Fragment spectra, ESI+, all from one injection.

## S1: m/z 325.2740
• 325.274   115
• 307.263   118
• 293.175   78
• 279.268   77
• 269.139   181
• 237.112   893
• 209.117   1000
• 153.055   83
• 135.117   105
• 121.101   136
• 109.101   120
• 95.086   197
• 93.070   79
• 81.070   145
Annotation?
Composition C20H37O3+; not identified further. This scan alone may not settle the call. Some main peaks are unassigned, so the spectrum may be mixed. Retention time: 10.1 min.

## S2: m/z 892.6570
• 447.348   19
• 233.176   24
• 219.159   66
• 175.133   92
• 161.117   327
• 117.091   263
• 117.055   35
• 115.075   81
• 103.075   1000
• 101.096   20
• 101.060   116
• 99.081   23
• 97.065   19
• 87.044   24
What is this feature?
C44H94NO16+; most likely C44H90O16 as [M+NH4]+. No structure assigned. Retention time: 10.3 min.
Fragment ions: 101.060 C5H9O2+; 103.075 C5H11O2+; 115.075 C6H11O2+; 117.091 C6H13O2+; 161.117 C8H17O3+; 175.133 C9H19O3+; 219.159 C11H23O4+
Chance of each structure for C44H90O16 [M+NH4]+: CC(O)COC(C)COC(C)COC(C)COC(C)COC(C)COC(C)COC(C)COC(C)COC(C)COC(C)COC(C)COC(C)COC(C)COCCO (in silico): 6%; CC(CO)OCC(C)OCC(C)OCC(C)OCC(C)OCC(C)OCC(C)OCC(C)OCC(C)OCC(C)OCC(C)OCC(C)OCC(C)OCC(C)OCCO (in silico): 5%; none of these: 89%

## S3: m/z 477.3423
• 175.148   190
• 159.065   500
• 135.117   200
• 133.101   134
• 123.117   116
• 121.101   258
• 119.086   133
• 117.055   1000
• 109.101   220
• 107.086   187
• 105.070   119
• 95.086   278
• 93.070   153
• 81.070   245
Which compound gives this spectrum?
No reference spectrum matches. Formula candidates: C25H49O8+, score 0.74. The first would be C25H48O8 as [M+H]+. Assuming C25H49O8+: main product ions: 175.148 C13H19+, 159.065 C7H11O4+, 135.117 C10H15+, 133.101 C10H13+, 123.117 C9H15+, 121.101 C9H13+, 119.086 C9H11+, 117.055 C5H9O3+, 109.101 C8H13+, 107.086 C8H11+, 105.070 C8H9+, 95.086 C7H11+, 93.070 C7H9+, 81.070 C6H9+. Retention time: 10.3 min.

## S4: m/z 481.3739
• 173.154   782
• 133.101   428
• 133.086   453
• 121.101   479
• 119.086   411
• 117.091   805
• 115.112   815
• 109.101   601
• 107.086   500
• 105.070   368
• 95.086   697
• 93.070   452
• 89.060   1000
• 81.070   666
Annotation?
C25H53O8+; most likely C25H52O8 as [M+H]+. No structure assigned. This scan alone may not settle the call. Retention time: 10.4 min.
Fragment ions: 81.070 C6H9+; 89.060 C4H9O2+; 93.070 C7H9+; 95.086 C7H11+; 105.070 C8H9+; 107.086 C8H11+; 109.101 C8H13+; 115.112 C7H15O+; 117.091 C6H13O2+; 119.086 C9H11+; 121.101 C9H13+; 133.086 C6H13O3+; 133.101 C10H13+; 173.154 C10H21O2+
Chance of each structure for C25H52O8 [M+H]+: CCCCOCC(C)OCC(C)OCC(C)OCC(C)OCC(C)OCC(C)OCC(C)O: 12%; none of these: 88%

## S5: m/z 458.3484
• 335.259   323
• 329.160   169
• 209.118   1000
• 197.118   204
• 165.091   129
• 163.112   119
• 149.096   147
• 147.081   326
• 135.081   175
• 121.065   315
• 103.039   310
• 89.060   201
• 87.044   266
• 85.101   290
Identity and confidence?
Tentatively CCCCCCCCCc1ccc(OCCOCCOCCOCCOCCO)cc1 or a related isomer (C25H44O6, [M+NH4]+). Retention time: 10.4 min.
Fragment ions: 85.101 C6H13+; 87.044 C4H7O2+; 103.039 C4H7O3+; 121.065 C8H9O+; 135.081 C9H11O+; 147.081 C10H11O+; 149.096 C10H13O+; 163.112 C11H15O+; 165.091 C10H13O2+; 197.118 C11H17O3+; 209.118 C12H17O3+
Chance of each structure for C25H44O6 [M+NH4]+: CCCCCCC(C)(C)c1ccc(OCCOCCOCCOCCOCCO)cc1: 10%; CCCCCCCCCc1ccc(OCCOCCOCCOCCOCCO)cc1: 9%; none of these: 81%

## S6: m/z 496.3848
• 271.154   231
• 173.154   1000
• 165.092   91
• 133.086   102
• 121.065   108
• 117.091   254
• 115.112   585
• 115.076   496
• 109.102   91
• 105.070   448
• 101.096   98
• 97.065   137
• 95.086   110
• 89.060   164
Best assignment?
Ion formula probably C25H54NO8+. The call may need more than this one scan. Retention time: 10.5 min.
Fragment ions: 89.060 C4H9O2+; 95.086 C7H11+; 97.065 C6H9O+; 101.096 C6H13O+; 105.070 C8H9+; 109.102 C8H13+; 115.076 C6H11O2+; 115.112 C7H15O+; 117.091 C6H13O2+; 121.065 C8H9O+; 133.086 C6H13O3+; 165.092 C10H13O2+; 173.154 C10H21O2+; 271.154 C14H23O5+

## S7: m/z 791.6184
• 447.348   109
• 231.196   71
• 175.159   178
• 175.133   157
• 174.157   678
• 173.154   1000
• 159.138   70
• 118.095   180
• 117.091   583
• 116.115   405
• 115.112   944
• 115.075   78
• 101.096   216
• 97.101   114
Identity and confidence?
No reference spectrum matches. No confident formula. Low-mass fragments fit 173.154 C10H21O2+, 159.138 C9H19O2+, 117.091 C6H13O2+, 115.112 C7H15O+, 115.075 C6H11O2+, 101.096 C6H13O+, 97.101 C7H13+. Retention time: 11.3 min.

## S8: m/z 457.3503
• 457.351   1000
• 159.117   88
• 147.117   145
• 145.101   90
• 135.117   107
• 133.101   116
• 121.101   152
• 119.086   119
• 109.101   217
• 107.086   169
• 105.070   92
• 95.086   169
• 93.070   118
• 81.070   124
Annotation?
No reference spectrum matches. No confident formula. Low-mass fragments fit 159.117 C12H15+, 147.117 C11H15+, 145.101 C11H13+, 135.117 C10H15+, 133.101 C10H13+, 121.101 C9H13+, 119.086 C9H11+, 109.101 C8H13+, 107.086 C8H11+, 105.070 C8H9+, 95.086 C7H11+, 93.070 C7H9+, 81.070 C6H9+. Retention time: 11.3 min.

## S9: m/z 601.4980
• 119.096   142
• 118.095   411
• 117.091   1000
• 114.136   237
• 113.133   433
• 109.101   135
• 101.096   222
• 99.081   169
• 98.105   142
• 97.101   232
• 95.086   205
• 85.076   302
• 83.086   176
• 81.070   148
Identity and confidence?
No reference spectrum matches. No confident formula. Low-mass fragments fit 117.091 C6H13O2+, 113.133 C8H17+, 109.101 C8H13+, 101.096 C6H13O+, 99.081 C6H11O+, 97.101 C7H13+, 95.086 C7H11+, 85.076 C4H9N2+, 83.086 C6H11+, 81.070 C6H9+. Retention time: 11.4 min.

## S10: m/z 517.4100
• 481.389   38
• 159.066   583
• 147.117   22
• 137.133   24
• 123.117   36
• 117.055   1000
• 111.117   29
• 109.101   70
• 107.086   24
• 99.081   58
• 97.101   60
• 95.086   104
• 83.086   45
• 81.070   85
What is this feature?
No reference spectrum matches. Formula candidates: C29H57O7+, score 0.83. The first would be C29H56O7 as [M+H]+. Assuming C29H57O7+: fragments: 159.066 C7H11O4+, 117.055 C5H9O3+, 109.101 C8H13+, 99.081 C6H11O+, 97.101 C7H13+, 95.086 C7H11+, 83.086 C6H11+, 81.070 C6H9+. Retention time: 11.6 min.

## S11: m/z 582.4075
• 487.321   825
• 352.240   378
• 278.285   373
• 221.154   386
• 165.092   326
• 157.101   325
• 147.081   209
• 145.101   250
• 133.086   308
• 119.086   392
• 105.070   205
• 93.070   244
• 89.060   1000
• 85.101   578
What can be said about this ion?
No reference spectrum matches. No confident formula. Low-mass fragments fit 165.092 C10H13O2+, 157.101 C12H13+, 145.101 C11H13+, 133.086 C6H13O3+, 119.086 C9H11+, 105.070 C8H9+, 93.070 C7H9+, 89.060 C4H9O2+, 85.101 C6H13+. Often a marker: 133.086 (polyethylene glycol unit), 89.060 (polyethylene glycol unit); isomers are possible. Retention time: 11.8 min.

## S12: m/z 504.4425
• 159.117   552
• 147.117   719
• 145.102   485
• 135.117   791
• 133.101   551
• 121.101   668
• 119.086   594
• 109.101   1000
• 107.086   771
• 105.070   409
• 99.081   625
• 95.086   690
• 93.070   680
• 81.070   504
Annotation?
C32H58NO3+; most likely C32H54O3 as [M+NH4]+. No structure assigned. Retention time: 12.1 min.
Fragment ions: 81.070 C6H9+; 93.070 C7H9+; 95.086 C7H11+; 99.081 C6H11O+; 105.070 C8H9+; 107.086 C8H11+; 109.101 C8H13+; 119.086 C9H11+; 121.101 C9H13+; 133.101 C10H13+; 135.117 C10H15+; 145.102 C11H13+; 147.117 C11H15+; 159.117 C12H15+

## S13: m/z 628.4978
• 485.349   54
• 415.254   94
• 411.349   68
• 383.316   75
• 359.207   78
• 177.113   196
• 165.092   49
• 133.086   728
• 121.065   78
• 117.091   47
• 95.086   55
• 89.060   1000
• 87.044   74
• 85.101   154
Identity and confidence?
C32H70NO10+; most likely C32H66O10 as [M+NH4]+. No structure assigned. Retention time: 12.7 min.
Fragment ions: 85.101 C6H13+; 87.044 C4H7O2+; 89.060 C4H9O2+; 95.086 C7H11+; 117.091 C6H13O2+; 121.065 C8H9O+; 133.086 C6H13O3+; 165.092 C10H13O2+; 177.113 C8H17O4+; 415.254 C18H39O10+
Chance of each structure for C32H66O10 [M+NH4]+: CCCCCCCCCCCCCCOCCOCCOCCOCCOCCOCCOCCOCCOCCO: 30%; none of these: 70%

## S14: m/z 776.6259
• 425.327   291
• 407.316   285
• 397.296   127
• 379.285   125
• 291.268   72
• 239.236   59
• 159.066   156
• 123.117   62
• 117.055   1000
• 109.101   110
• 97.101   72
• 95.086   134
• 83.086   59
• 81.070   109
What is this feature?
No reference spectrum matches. No confident formula. Low-mass fragments fit 159.066 C7H11O4+, 123.117 C9H15+, 117.055 C5H9O3+, 109.101 C8H13+, 97.101 C7H13+, 95.086 C7H11+, 83.086 C6H11+, 81.070 C6H9+. Retention time: 12.9 min.

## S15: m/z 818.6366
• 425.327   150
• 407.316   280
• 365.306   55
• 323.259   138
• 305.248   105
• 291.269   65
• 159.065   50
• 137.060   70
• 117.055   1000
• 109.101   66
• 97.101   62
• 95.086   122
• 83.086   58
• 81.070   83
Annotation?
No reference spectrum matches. No confident formula. Low-mass fragments fit 159.065 C7H11O4+, 137.060 C8H9O2+, 117.055 C5H9O3+, 109.101 C8H13+, 97.101 C7H13+, 95.086 C7H11+, 83.086 C6H11+, 81.070 C6H9+. Retention time: 12.9 min.

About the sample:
Source given for the study: environmental samples
MS platform: Q Exactive
Preparation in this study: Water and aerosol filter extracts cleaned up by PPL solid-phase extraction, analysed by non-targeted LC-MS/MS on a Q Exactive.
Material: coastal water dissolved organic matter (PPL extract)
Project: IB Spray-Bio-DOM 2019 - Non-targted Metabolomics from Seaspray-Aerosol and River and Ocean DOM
